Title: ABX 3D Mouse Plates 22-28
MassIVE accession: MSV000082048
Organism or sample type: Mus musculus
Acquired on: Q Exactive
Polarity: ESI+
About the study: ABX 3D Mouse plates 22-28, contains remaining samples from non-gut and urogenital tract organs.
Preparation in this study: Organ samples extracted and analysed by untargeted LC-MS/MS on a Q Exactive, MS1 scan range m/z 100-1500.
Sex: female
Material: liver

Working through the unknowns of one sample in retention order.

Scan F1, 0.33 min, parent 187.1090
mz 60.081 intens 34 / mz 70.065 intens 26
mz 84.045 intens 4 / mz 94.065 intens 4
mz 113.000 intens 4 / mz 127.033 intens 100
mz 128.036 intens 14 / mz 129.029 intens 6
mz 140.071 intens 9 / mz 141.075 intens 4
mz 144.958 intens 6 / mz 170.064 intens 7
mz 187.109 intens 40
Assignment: Composition C8H16N3S+; not identified further. The selected precursor is its M+1 isotope peak. Estimated probability 0.90.

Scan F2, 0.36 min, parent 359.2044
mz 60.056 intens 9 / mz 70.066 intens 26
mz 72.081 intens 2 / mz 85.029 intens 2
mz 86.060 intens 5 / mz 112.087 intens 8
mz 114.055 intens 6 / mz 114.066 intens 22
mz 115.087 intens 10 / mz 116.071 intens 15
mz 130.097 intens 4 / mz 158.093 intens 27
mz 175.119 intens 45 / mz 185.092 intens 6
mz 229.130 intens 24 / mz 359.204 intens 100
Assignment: C14H27N6O5+; most likely C14H26N6O5 as [M+H]+. No structure assigned. Estimated probability 0.74.
Peak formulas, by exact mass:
- m/z 70.066 C4H8N+
- m/z 72.081 C4H10N+
- m/z 85.029 C4H5O2+
- m/z 86.060 C4H8NO+
- m/z 112.087 C5H10N3+
- m/z 114.055 C5H8NO2+
- m/z 114.066 C4H8N3O+
- m/z 115.087 C5H11N2O+
- m/z 116.071 C5H10NO2+
- m/z 130.097 C5H12N3O+
- m/z 158.093 C6H12N3O2+
- m/z 175.119 C6H15N4O2+
- m/z 185.092 C8H13N2O3+
- m/z 229.130 C9H17N4O3+
- m/z 359.204 C14H27N6O5+ (precursor)

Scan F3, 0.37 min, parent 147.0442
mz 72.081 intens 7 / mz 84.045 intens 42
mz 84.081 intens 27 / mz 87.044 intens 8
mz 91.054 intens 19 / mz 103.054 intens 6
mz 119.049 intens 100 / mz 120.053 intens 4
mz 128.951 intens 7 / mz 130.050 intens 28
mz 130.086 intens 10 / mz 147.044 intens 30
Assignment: Precursor loses CO to 119.049. Fragments with one fitting formula: 103.054 C8H7+, 91.054 C7H7+, 84.081 C5H10N+, 84.045 C4H6NO+, 72.081 C4H10N+.

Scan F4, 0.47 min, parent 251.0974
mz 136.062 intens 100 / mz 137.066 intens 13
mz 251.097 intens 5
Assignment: Best ion formula, uncertain: C10H12N5O3+. The selected precursor is its M+1 isotope peak. Estimated probability 0.64.

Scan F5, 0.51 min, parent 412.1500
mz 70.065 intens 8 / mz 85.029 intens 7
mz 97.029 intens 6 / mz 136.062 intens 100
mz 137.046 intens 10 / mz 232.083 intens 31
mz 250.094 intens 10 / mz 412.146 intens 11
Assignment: Fragments with one fitting formula: 137.046 C5H5N4O+, 136.062 C5H6N5+, 97.029 C5H5O2+, 85.029 C4H5O2+, 70.065 C4H8N+.

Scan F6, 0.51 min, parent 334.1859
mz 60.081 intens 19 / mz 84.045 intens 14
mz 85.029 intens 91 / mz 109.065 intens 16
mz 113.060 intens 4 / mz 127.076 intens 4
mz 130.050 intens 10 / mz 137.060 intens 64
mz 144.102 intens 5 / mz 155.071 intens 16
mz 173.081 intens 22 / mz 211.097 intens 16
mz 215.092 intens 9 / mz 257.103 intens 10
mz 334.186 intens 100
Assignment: Likely the lipid CAR 8:1;O3 (C15H27NO7, [M+H]+). Estimated probability 0.83.
Peak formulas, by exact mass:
- m/z 60.081 C3H10N+
- m/z 84.045 C4H6NO+
- m/z 85.029 C4H5O2+
- m/z 109.065 C7H9O+
- m/z 113.060 C6H9O2+
- m/z 127.076 C7H11O2+
- m/z 130.050 C5H8NO3+
- m/z 137.060 C8H9O2+
- m/z 144.102 C7H14NO2+
- m/z 155.071 C8H11O3+
- m/z 173.081 C8H13O4+
- m/z 215.092 C10H15O5+
- m/z 257.103 C12H17O6+ (loss of C3H11NO)
- m/z 334.186 C15H28NO7+ (precursor)

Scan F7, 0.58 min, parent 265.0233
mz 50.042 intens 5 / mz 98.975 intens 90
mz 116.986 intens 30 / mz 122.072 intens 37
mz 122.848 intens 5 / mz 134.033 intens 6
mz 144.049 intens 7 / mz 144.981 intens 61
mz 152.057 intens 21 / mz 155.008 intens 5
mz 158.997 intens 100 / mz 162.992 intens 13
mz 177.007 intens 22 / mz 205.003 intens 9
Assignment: Reads as calcium adduct ion (CaC7H13O8+). Estimated probability 0.92.

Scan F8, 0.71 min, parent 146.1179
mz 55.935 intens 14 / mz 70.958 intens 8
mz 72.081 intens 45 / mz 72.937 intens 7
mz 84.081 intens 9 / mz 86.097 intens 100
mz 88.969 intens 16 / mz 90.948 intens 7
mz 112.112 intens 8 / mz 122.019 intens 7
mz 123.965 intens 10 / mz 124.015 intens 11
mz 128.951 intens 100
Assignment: Composition C7H16NO2+; not identified further. Much of the strong signal is not assigned to this ion.

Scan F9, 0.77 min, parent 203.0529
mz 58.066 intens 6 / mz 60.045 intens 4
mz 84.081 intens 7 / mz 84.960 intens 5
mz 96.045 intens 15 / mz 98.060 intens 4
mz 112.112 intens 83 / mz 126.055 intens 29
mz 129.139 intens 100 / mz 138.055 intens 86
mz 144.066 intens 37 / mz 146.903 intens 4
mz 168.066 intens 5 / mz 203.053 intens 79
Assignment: Best ion formula, uncertain: C6H12NaO6+. This spectrum alone may not be enough to confirm it. Much of the strong signal is not assigned to this ion.

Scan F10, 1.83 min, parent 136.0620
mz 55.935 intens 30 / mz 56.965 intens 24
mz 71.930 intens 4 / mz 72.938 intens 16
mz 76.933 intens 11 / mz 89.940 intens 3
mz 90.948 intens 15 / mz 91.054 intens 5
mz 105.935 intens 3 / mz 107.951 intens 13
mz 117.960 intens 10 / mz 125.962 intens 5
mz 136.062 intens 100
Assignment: Likely inorganic or metal-containing ion. Estimated probability 0.80.

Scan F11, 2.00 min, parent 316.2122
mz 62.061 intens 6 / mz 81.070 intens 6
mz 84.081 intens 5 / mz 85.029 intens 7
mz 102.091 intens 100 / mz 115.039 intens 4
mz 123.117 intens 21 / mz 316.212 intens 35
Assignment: C16H30NO5+; most likely C16H29NO5 as [M+H]+. No structure assigned. Likely class: Fatty Acyls. Estimated probability 0.90.
Candidates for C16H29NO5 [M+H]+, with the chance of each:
- COC(=O)CCC(=O)OCCN1C(C)(C)CC(O)CC1(C)C, p=11%
- CC1(C)CC(OC(=O)CCCC(=O)O)CC(C)(C)N1CCO (in silico), p=3%
- COC(=O)CCC(=O)OC1CC(C)(C)N(CCO)C(C)(C)C1 (in silico), p=3%
- not listed, p=83%
Peak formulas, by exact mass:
- m/z 62.061 C2H8NO+
- m/z 81.070 C6H9+
- m/z 84.081 C5H10N+
- m/z 85.029 C4H5O2+
- m/z 102.091 C5H12NO+
- m/z 115.039 C5H7O3+
- m/z 123.117 C9H15+
- m/z 316.212 C16H30NO5+ (precursor)

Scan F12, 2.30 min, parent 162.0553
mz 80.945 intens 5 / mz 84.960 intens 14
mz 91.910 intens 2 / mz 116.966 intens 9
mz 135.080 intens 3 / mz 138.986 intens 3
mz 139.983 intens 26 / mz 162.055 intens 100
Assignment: Reads as magnesium adduct ion (MgC3H12N3OS+). Estimated probability 0.56.

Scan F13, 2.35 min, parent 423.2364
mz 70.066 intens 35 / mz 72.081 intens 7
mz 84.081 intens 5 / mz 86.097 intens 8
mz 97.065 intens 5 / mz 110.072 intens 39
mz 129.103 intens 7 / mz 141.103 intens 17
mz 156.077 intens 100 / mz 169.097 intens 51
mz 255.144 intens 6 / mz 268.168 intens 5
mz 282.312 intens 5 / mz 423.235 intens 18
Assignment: C19H31N6O5+; most likely C19H30N6O5 as [M+H]+. No structure assigned. Likely class: Polypeptides. Estimated probability 0.87.
Candidates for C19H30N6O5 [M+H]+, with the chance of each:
- CC(NC(=O)C1CCCN1)C(=O)NC(C(=O)NC(Cc1cnc[nH]1)C(=O)O)C(C)C (in silico), p=13%
- CC(N)C(=O)N1CCCC1C(=O)NC(C(=O)NC(Cc1cnc[nH]1)C(=O)O)C(C)C (in silico), p=8%
- not listed, p=79%
Peak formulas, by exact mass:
- m/z 70.066 C4H8N+
- m/z 72.081 C4H10N+
- m/z 84.081 C5H10N+
- m/z 86.097 C5H12N+
- m/z 97.065 C6H9O+
- m/z 110.072 C5H8N3+
- m/z 129.103 C6H13N2O+
- m/z 141.103 C7H13N2O+
- m/z 156.077 C6H10N3O2+
- m/z 169.097 C8H13N2O2+
- m/z 255.144 C11H19N4O3+
- m/z 423.235 C19H31N6O5+ (precursor)

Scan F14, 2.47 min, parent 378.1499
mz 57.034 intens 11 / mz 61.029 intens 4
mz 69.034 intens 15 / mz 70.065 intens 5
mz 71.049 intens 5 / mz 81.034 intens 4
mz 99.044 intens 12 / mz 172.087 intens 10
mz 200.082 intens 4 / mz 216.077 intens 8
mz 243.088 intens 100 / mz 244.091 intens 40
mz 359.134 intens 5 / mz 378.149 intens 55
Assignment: Fragments with one fitting formula: 99.044 C5H7O2+, 71.049 C4H7O+, 69.034 C4H5O+, 57.034 C3H5O+.

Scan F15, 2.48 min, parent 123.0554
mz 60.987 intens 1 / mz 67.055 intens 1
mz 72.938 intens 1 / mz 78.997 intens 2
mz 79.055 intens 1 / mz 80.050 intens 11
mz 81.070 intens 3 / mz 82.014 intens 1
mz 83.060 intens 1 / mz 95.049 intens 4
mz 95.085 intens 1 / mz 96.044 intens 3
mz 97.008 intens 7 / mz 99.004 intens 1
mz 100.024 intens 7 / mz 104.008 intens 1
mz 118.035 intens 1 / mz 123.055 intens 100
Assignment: Composition C6H7N2O+; not identified further. A better scan would help confirm this.
